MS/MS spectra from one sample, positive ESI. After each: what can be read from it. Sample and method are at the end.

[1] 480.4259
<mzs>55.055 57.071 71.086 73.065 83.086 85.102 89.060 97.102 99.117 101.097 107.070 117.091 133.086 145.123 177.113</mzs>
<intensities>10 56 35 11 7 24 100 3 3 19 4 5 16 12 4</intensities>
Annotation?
[M+NH4]+ of C26H54O6; a weak lead is CCCCCCCCCCCCOCCOCCOCCOCCOCCOCCCC or something close to it. Likely class: Organooxygen compounds. tR 383 s.
Fragment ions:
55.055 C4H7+
57.071 C4H9+
71.086 C5H11+
73.065 C4H9O+
83.086 C6H11+
85.102 C6H13+
101.097 C6H13O+
117.091 C6H13O2+
145.123 C8H17O2+
Chance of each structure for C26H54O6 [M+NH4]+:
CCCCCCCCCCCCOCCOCCOCCOCCOCCOCCCC: 69%
something else: 31%

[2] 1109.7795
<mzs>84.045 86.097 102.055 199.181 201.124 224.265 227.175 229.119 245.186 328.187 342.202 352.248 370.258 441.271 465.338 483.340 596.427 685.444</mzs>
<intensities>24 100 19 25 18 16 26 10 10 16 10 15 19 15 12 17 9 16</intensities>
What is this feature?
Likely formula C57H101N7O13 ([M+NH4]+, ion C57H105N8O13+). Likely class: Peptidomimetics. tR 375 s.
Fragment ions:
84.045 C4H6NO+
86.097 C5H12N+
102.055 C4H8NO2+
199.181 C11H23N2O+
201.124 C9H17N2O3+
328.187 C15H26N3O5+
352.248 C20H34NO4+
465.338 C31H45O3+
685.444 C39H61N2O8+

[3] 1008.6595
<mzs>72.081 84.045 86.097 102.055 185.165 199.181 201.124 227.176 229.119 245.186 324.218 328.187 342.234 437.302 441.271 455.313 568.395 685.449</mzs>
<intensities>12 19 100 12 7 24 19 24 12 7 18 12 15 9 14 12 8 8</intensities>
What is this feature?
Likely formula C51H89N7O13 ([M+H]+, ion C51H90N7O13+). tR 366 s.
Fragment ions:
72.081 C4H10N+
84.045 C4H6NO+
86.097 C5H12N+
102.055 C4H8NO2+
185.165 C10H21N2O+
199.181 C11H23N2O+
201.124 C9H17N2O3+
227.176 C12H23N2O2+
229.119 C10H17N2O4+
245.186 C12H25N2O3+
324.218 C18H30NO4+
328.187 C15H26N3O5+
342.234 C12H32N5O6+
437.302 C24H41N2O5+
Chance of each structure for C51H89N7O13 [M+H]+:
Surfactin A, CC(C)CCCCCCCC1CC(=O)NC(CCC(=O)O)C(=O)NC(CC(C)C)C(=O)NC(CC(C)C)C(=O)NC(C(C)C)C(=O)NC(CC(=O)O)C(=O)NC(CC(C)C)C(=O)NC(CC(C)C)C(=O)O1: 30%
CCC(C)CCCCCCC1CC(=O)NC(CCC(=O)O)C(=O)NC(CC(C)C)C(=O)NC(CC(C)C)C(=O)NC(C(C)C)C(=O)NC(CC(=O)O)C(=O)NC(CC(C)C)C(=O)NC(C(C)CC)C(=O)O1: 16%
CCC(C)CCCCCCC1CC(=O)NC(CCC(=O)O)C(=O)NC(CC(C)C)C(=O)NC(CC(C)C)C(=O)NC(C(C)C)C(=O)NC(CC(=O)O)C(=O)NC(CC(C)C)C(=O)NC(CC(C)C)C(=O)O1: 16%
CCC(C)C1NC(=O)C(CC(C)C)NC(=O)C(CC(=O)O)NC(=O)C(C(C)C)NC(=O)C(CC(C)C)NC(=O)C(CC(C)C)NC(=O)C(CCC(=O)O)NC(=O)CC(CCCCCCCC(C)C)OC1=O: 13%
something else: 25%

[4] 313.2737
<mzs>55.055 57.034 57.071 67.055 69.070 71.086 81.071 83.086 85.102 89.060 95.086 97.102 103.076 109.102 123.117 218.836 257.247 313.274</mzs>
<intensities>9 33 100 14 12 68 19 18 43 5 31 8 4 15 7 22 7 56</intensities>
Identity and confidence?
Probably MG 16:0, C19H38O4, as [M+H-H2O]+. tR 367 s.
Fragment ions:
55.055 C4H7+
57.034 C3H5O+
57.071 C4H9+
67.055 C5H7+
69.070 C5H9+
71.086 C5H11+
81.071 C6H9+
83.086 C6H11+
85.102 C6H13+
95.086 C7H11+
97.102 C7H13+
103.076 C5H11O2+
109.102 C8H13+
123.117 C9H15+
257.247 C16H33O2+ loss of C3H4O
313.274 precursor

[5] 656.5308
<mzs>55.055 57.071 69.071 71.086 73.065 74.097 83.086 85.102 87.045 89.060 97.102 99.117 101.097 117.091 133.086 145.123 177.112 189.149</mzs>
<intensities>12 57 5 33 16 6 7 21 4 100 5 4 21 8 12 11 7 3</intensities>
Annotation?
[M+NH4]+ of C34H70O10; probably CCCCCCCCCCCCCCCCOCCOCCOCCOCCOCCOCCOCCOCCOCCO or a near isomer. Likely class: Organooxygen compounds. tR 379 s.
Fragment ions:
55.055 C4H7+
57.071 C4H9+
69.071 C5H9+
71.086 C5H11+
73.065 C4H9O+
83.086 C6H11+
85.102 C6H13+
87.045 C4H7O2+
97.102 C7H13+
99.117 C7H15+
101.097 C6H13O+
117.091 C6H13O2+
145.123 C8H17O2+
Chance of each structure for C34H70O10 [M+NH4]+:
CCCCCCCCCCCCCCCCOCCOCCOCCOCCOCCOCCOCCOCCOCCO: 70%
something else: 30%

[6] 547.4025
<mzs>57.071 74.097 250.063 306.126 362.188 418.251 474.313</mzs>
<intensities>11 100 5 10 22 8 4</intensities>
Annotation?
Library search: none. Formula candidates: C32H56N2O3P+ (100% of fragment height). Low-mass fragments fit 74.097 C4H12N+, 57.071 C4H9+. tR 376 s.

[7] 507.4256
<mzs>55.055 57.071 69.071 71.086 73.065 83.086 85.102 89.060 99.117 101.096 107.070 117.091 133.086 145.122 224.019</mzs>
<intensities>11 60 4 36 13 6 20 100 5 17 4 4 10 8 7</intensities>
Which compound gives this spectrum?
[M+H]+ of C28H58O7; a weak lead is CCCCCCCCCCCCOCCOCCOCCOCCOCCOCCOCCCC or something close to it. Likely class: Organooxygen compounds. tR 382 s.
Fragment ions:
55.055 C4H7+
57.071 C4H9+
71.086 C5H11+
73.065 C4H9O+
83.086 C6H11+
85.102 C6H13+
99.117 C7H15+
101.096 C6H13O+
117.091 C6H13O2+
145.122 C8H17O2+
Chance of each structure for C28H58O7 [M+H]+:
CCCCCCCCCCCCOCCOCCOCCOCCOCCOCCOCCCC: 56%
CCCCCCCCCCCCCCCCOCCOCCOCCOCCOCCOCCO: 15%
something else: 29%

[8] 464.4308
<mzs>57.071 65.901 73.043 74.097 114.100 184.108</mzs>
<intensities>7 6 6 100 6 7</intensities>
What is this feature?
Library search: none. Formula: undetermined. Low-mass fragments fit 74.097 C4H12N+, 57.071 C4H9+. tR 373 s.

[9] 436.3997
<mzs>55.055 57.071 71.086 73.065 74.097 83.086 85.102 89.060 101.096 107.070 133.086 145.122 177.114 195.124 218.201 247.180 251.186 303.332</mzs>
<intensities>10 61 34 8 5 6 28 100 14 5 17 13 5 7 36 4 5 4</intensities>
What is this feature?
[M+NH4]+ of C24H50O5; a weak lead is 1-[2-[2-[2-(2-butoxyethoxy)ethoxy]ethoxy]ethoxy]dodecane, CCCCCCCCCCCCOCCOCCOCCOCCOCCCC or something close to it. Likely class: Organooxygen compounds. tR 384 s.
Fragment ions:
55.055 C4H7+
57.071 C4H9+
71.086 C5H11+
73.065 C4H9O+
83.086 C6H11+
85.102 C6H13+
101.096 C6H13O+
107.070 C4H11O3+
145.122 C8H17O2+
195.124 C8H19O5+
251.186 C12H27O5+
Chance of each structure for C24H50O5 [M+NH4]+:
1-[2-[2-[2-(2-butoxyethoxy)ethoxy]ethoxy]ethoxy]dodecane, CCCCCCCCCCCCOCCOCCOCCOCCOCCCC: 63%
something else: 37%

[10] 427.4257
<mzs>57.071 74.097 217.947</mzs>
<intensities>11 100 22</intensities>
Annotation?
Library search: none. Formula candidates: C26H55N2O2+ (50% of fragment height). Top candidate: [M+H]+ of C26H54N2O2. If C26H55N2O2+: fragments: 74.097 C4H12N+, 57.071 C4H9+. tR 359 s.

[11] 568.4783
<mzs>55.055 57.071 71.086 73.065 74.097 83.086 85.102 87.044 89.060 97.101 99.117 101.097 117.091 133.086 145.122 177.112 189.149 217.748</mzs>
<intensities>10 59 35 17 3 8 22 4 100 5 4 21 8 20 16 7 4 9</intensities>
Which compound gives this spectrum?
[M+NH4]+ of C30H62O8; a weak lead is CCCCCCCCCCCCOCCOCCOCCOCCOCCOCCOCCOCCCC or something close to it. tR 381 s.
Fragment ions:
55.055 C4H7+
57.071 C4H9+
71.086 C5H11+
73.065 C4H9O+
83.086 C6H11+
85.102 C6H13+
97.101 C7H13+
101.097 C6H13O+
117.091 C6H13O2+
145.122 C8H17O2+
Chance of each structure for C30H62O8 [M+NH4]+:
CCCCCCCCCCCCOCCOCCOCCOCCOCCOCCOCCOCCCC: 61%
something else: 39%

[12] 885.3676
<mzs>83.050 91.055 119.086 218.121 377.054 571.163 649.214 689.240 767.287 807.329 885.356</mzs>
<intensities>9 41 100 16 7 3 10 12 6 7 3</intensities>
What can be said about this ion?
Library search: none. Formula: undetermined. Low-mass fragments fit 119.086 C9H11+, 91.055 C7H7+, 83.050 C5H7O+. Often a marker: 91.055 (benzyl or tropylium); isomers are possible. tR 385 s.

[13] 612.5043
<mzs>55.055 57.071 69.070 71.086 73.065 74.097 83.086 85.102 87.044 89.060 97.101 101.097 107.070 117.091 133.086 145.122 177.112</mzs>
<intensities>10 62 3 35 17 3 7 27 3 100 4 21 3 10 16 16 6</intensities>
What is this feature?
[M+NH4]+ of C32H66O9; a weak lead is CCCCCCCCCCCCOCCOCCOCCOCCOCCOCCOCCOCCOCCCC or something close to it. tR 380 s.
Fragment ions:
55.055 C4H7+
57.071 C4H9+
71.086 C5H11+
73.065 C4H9O+
83.086 C6H11+
85.102 C6H13+
101.097 C6H13O+
117.091 C6H13O2+
145.122 C8H17O2+
Chance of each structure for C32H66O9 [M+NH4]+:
CCCCCCCCCCCCOCCOCCOCCOCCOCCOCCOCCOCCOCCCC: 66%
CCCCCCCCCCCCCCCCOCCOCCOCCOCCOCCOCCOCCOCCO: 4%
something else: 30%

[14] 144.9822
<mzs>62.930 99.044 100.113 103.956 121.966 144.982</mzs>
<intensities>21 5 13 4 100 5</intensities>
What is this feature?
Reads as inorganic or metal-containing ion. tR 363 s.

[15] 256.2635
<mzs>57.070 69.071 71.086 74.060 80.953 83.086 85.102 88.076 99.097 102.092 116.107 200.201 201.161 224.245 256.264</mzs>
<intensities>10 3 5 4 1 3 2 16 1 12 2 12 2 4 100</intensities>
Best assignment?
[M+H]+ of C16H33NO; probably Palmitamide, CCCCCCCCCCCCCCCC(N)=O or a near isomer. Likely class: Fatty Acyls. tR 363 s.
Fragment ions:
57.070 C4H9+
69.071 C5H9+
71.086 C5H11+
74.060 C3H8NO+
83.086 C6H11+
85.102 C6H13+
88.076 C4H10NO+
102.092 C5H12NO+
116.107 C6H14NO+
200.201 C12H26NO+ loss of C4H8
256.264 precursor
Chance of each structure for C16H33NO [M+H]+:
Palmitamide, CCCCCCCCCCCCCCCC(N)=O: 84%
something else: 16%

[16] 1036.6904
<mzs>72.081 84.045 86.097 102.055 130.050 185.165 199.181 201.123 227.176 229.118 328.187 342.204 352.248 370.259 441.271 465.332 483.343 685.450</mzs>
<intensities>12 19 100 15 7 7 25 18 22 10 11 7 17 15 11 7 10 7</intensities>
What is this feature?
Likely formula C53H93N7O13 ([M+H]+, ion C53H94N7O13+). Likely class: Peptidomimetics. tR 374 s.
Fragment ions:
72.081 C4H10N+
84.045 C4H6NO+
86.097 C5H12N+
102.055 C4H8NO2+
130.050 C5H8NO3+
185.165 C10H21N2O+
199.181 C11H23N2O+
201.123 C9H17N2O3+
227.176 C12H23N2O2+
229.118 C10H17N2O4+
328.187 C15H26N3O5+
352.248 C20H34NO4+
370.259 C20H36NO5+
465.332 C26H45N2O5+
483.343 C26H47N2O6+
Chance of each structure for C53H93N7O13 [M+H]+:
Surfactin C, CC(C)CCCCCCCCCC1CC(O)=NC(CCC(=O)O)C(O)=NC(CC(C)C)C(O)=NC(CC(C)C)C(O)=NC(C(C)C)C(O)=NC(CC(=O)O)C(O)=NC(CC(C)C)C(O)=NC(CC(C)C)C(=O)O1: 30%
CCCCCCCCCCCCC1CC(=O)NC(CCC(=O)O)C(=O)NC(CC(C)C)C(=O)NC(CC(C)C)C(=O)NC(C(C)C)C(=O)NC(CC(=O)O)C(=O)NC(CC(C)C)C(=O)NC(CC(C)C)C(=O)O1: 15%
CC(C)CCCCCCCCCCC1OC(=O)C(CC(C)C)NC(=O)C(CC(C)C)NC(=O)C(CC(=O)O)NC(=O)C(C(C)C)NC(=O)C(CC(C)C)NC(=O)C(CC(C)C)NC(=O)C(CCC(=O)O)NC1=O: 7%
CCC(C)CCCCCCCCC1CC(O)=NC(CCC(=O)O)C(O)=NC(CC(C)C)C(O)=NC(CC(C)C)C(O)=NC(C(C)C)C(O)=NC(CC(=O)O)C(O)=NC(CC(C)C)C(O)=NC(CC(C)C)C(=O)O1: 6%
CCC(C)CCCCCCCCC1CC(=O)NC(CCC(=O)O)C(=O)NC(CC(C)C)C(=O)NC(CC(C)C)C(=O)NC(C(C)C)C(=O)NC(CC(=O)O)C(=O)NC(CC(C)C)C(=O)NC(C(C)CC)C(=O)O1: 5%
something else: 37%

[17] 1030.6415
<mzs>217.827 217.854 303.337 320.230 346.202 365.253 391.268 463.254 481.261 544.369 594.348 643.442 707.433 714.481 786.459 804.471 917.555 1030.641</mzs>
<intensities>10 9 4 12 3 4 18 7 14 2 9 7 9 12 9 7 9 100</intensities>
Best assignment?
Likely formula C51H89N7O13 ([M+Na]+, ion C51H89N7NaO13+). tR 366 s.
Fragment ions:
320.230 C13H30N5O4+
786.459 C34H65N7NaO12+
1030.641 precursor
Chance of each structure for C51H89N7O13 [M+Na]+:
Surfactin A, CC(C)CCCCCCCC1CC(=O)NC(CCC(=O)O)C(=O)NC(CC(C)C)C(=O)NC(CC(C)C)C(=O)NC(C(C)C)C(=O)NC(CC(=O)O)C(=O)NC(CC(C)C)C(=O)NC(CC(C)C)C(=O)O1: 17%
CCC(C)C1NC(=O)C(CC(C)C)NC(=O)C(CC(=O)O)NC(=O)C(C(C)C)NC(=O)C(CC(C)C)NC(=O)C(CC(C)C)NC(=O)C(CCC(=O)O)NC(=O)CC(CCCCCCCC(C)C)OC1=O: 8%
CCC(C)CCCCCCC1CC(=O)NC(CCC(=O)O)C(=O)NC(CC(C)C)C(=O)NC(CC(C)C)C(=O)NC(C(C)C)C(=O)NC(CC(=O)O)C(=O)NC(CC(C)C)C(=O)NC(CC(C)C)C(=O)O1: 8%
CCC(C)CCCCCCC1CC(=O)NC(CCC(=O)O)C(=O)NC(CC(C)C)C(=O)NC(CC(C)C)C(=O)NC(C(C)C)C(=O)NC(CC(=O)O)C(=O)NC(CC(C)C)C(=O)NC(C(C)CC)C(=O)O1: 6%
Gageostatin C, CCC(C)CC(C)CCCC=CC(=O)NC(CCC(=O)O)C(=O)NC(CC(C)C)C(=O)NC(CC(C)C)C(=O)NC(C(=O)NC(CC(=O)O)C(=O)NC(CC(C)C)C(=O)NC(CC(C)C)C(=O)O)C(C)C: 3%
something else: 58%

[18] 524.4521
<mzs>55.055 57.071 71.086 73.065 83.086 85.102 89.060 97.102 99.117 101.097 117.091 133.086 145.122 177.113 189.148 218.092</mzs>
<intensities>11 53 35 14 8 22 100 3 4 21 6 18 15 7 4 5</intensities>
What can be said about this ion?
[M+NH4]+ of C28H58O7; probably CCCCCCCCCCCCOCCOCCOCCOCCOCCOCCOCCCC or a near isomer. Likely class: Organooxygen compounds. tR 382 s.
Fragment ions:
55.055 C4H7+
57.071 C4H9+
71.086 C5H11+
73.065 C4H9O+
83.086 C6H11+
85.102 C6H13+
99.117 C7H15+
101.097 C6H13O+
117.091 C6H13O2+
145.122 C8H17O2+
Chance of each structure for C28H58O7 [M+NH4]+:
CCCCCCCCCCCCOCCOCCOCCOCCOCCOCCOCCCC: 70%
something else: 30%

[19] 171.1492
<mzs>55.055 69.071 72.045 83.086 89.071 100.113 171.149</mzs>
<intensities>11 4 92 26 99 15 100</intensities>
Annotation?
Likely formula C9H18N2O ([M+H]+, ion C9H19N2O+). tR 363 s.
Fragment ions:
55.055 C4H7+
72.045 C3H6NO+ loss of C6H13N
83.086 C6H11+ loss of C3H8N2O
89.071 C3H9N2O+ loss of C6H10
100.113 C6H14N+ loss of C3H5NO
171.149 precursor
Chance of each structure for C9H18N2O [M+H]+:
3-Cyclohexyl-1,1-dimethylurea, CN(C)C(=O)NC1CCCCC1: 28%
something else: 72%

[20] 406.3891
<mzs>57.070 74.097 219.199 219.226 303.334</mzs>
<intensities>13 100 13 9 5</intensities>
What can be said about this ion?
Tentative composition C23H52NO4+. This scan alone may not settle the call. tR 361 s.
Fragment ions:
57.070 C4H9+
74.097 C4H12N+

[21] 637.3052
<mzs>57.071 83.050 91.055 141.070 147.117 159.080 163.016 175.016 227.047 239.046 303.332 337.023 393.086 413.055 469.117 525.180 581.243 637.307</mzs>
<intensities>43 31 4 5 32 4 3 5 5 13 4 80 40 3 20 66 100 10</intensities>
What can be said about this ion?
Tentative composition C33H51O8P2+. tR 370 s.
Fragment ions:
57.071 C4H9+
83.050 C5H7O+
141.070 C11H9+
147.117 C11H15+
159.080 C11H11O+
175.016 C6H8O4P+
227.047 C10H12O4P+
239.046 C11H12O4P+
337.023 C11H15O8P2+
393.086 C15H23O8P2+
469.117 C21H27O8P2+
525.180 C25H35O8P2+
581.243 C29H43O8P2+ loss of C4H8
637.307 precursor
Chance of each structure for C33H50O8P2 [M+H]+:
CC(C)(C)c1ccc(OP2(=O)OCC3(CO2)COP(=O)(Oc2ccc(C(C)(C)C)cc2C(C)(C)C)OC3)c(C(C)(C)C)c1: 49%
something else: 51%

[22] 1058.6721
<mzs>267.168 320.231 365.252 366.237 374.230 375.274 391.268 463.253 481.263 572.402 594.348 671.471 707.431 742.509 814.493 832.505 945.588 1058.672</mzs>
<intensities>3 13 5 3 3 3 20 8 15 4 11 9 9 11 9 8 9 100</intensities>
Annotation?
Likely formula C53H93N7O13 ([M+Na]+, ion C53H93N7NaO13+). Likely class: Peptidomimetics. tR 374 s.
Fragment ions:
945.588 C47H82N6NaO12+
1058.672 precursor
Chance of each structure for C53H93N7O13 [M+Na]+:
Surfactin C, CC(C)CCCCCCCCCC1CC(O)=NC(CCC(=O)O)C(O)=NC(CC(C)C)C(O)=NC(CC(C)C)C(O)=NC(C(C)C)C(O)=NC(CC(=O)O)C(O)=NC(CC(C)C)C(O)=NC(CC(C)C)C(=O)O1: 30%
CC(C)CCCCCCCCCCC1OC(=O)C(CC(C)C)NC(=O)C(CC(C)C)NC(=O)C(CC(=O)O)NC(=O)C(C(C)C)NC(=O)C(CC(C)C)NC(=O)C(CC(C)C)NC(=O)C(CCC(=O)O)NC1=O: 10%
CCCCCCCCCCCCC1CC(=O)NC(CCC(=O)O)C(=O)NC(CC(C)C)C(=O)NC(CC(C)C)C(=O)NC(C(C)C)C(=O)NC(CC(=O)O)C(=O)NC(CC(C)C)C(=O)NC(CC(C)C)C(=O)O1: 10%
CCC(C)CCCCCCCCC1CC(O)=NC(CCC(=O)O)C(O)=NC(CC(C)C)C(O)=NC(CC(C)C)C(O)=NC(C(C)C)C(O)=NC(CC(=O)O)C(O)=NC(CC(C)C)C(O)=NC(CC(C)C)C(=O)O1: 6%
CCC(C)CCCCCCCCC1CC(=O)NC(CCC(=O)O)C(=O)NC(CC(C)C)C(=O)NC(CC(C)C)C(=O)NC(C(C)C)C(=O)NC(CC(=O)O)C(=O)NC(CC(C)C)C(=O)NC(C(C)CC)C(=O)O1: 6%
something else: 38%

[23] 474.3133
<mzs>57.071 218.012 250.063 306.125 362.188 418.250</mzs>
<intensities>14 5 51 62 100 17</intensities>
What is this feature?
Tentative composition C28H45NO3P+. Likely class: Benzene and substituted derivatives. tR 376 s.
Fragment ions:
57.071 C4H9+
250.063 C12H13NO3P+
306.125 C16H21NO3P+
362.188 C20H29NO3P+
418.250 C24H37NO3P+ loss of C4H8
Chance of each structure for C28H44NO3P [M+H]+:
CC(C)(C)c1ccc(OP(N)(=O)Oc2ccc(C(C)(C)C)cc2C(C)(C)C)c(C(C)(C)C)c1 (in silico): 18%
something else: 82%

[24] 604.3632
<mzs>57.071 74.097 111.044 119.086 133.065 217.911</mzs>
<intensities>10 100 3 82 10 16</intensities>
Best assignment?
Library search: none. Formula candidates: C37H50NO6+ (66% of fragment height). If C37H50NO6+: fragment formulas: 133.065 C9H9O+, 119.086 C9H11+, 74.097 C4H12N+, 57.071 C4H9+. tR 369 s.

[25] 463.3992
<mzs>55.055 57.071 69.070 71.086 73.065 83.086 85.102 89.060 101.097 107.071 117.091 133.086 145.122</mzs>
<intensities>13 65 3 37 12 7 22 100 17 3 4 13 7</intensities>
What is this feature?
[M+H]+ of C26H54O6; a weak lead is CCCCCCCCCCCCOCCOCCOCCOCCOCCOCCCC or something close to it. Likely class: Organooxygen compounds. tR 384 s.
Fragment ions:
55.055 C4H7+
57.071 C4H9+
71.086 C5H11+
73.065 C4H9O+
83.086 C6H11+
85.102 C6H13+
101.097 C6H13O+
145.122 C8H17O2+
Chance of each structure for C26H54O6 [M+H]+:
CCCCCCCCCCCCOCCOCCOCCOCCOCCOCCCC: 56%
2-[2-[2-[2-(2-hexadecoxyethoxy)ethoxy]ethoxy]ethoxy]ethanol, CCCCCCCCCCCCCCCCOCCOCCOCCOCCOCCO: 15%
CCCCCCCCCCOCCOCCOCCOCCOCCOCCCCCC: 4%
something else: 25%

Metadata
Listed for the study as a whole: Botrytis cinerea, Bacillus subtilis
Acquired on: Q Exactive HF
Method: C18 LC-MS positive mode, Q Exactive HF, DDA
Data set: Botrytis-Bacillus - Interaction
